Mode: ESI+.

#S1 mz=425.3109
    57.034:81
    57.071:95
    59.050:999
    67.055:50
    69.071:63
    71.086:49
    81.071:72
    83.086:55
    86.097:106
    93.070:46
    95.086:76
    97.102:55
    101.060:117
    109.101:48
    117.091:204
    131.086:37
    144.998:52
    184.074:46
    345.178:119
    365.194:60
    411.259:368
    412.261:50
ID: By mass alone: 117.091 C6H13O2+, 101.060 C5H9O2+, 97.102 C7H13+, 95.086 C7H11+, 86.097 C5H12N+, 83.086 C6H11+, 81.071 C6H9+, 69.071 C5H9+, 67.055 C5H7+. No formula scored well. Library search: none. RT 2324 s.

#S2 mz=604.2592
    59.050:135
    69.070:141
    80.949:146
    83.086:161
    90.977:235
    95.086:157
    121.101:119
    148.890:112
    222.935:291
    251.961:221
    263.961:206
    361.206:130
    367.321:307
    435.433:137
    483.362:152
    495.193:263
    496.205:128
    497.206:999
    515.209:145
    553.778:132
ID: By mass alone: 95.086 C7H11+, 83.086 C6H11+, 69.070 C5H9+, 59.050 C3H7O+. No formula scored well. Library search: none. RT 2324 s.

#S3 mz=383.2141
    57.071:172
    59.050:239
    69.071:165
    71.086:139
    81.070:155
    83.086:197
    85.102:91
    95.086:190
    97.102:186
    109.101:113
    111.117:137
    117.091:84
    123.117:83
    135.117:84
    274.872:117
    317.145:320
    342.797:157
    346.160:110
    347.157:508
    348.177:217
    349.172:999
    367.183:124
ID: Precursor loses H2O + NH3 to 348.177. By mass alone: 135.117 C10H15+, 123.117 C9H15+, 117.091 C6H13O2+, 111.117 C8H15+, 109.101 C8H13+, 97.102 C7H13+, 95.086 C7H11+, 85.102 C6H13+, 83.086 C6H11+, 81.070 C6H9+, 71.086 C5H11+, 69.071 C5H9+. No formula scored well. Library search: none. RT 2325 s.

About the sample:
Species: Bathymodiolus azoricus
Acquired on: Q Exactive
Preparation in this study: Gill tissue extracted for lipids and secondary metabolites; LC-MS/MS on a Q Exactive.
Material: gill tissue
Data set: Bathymodiolus comp
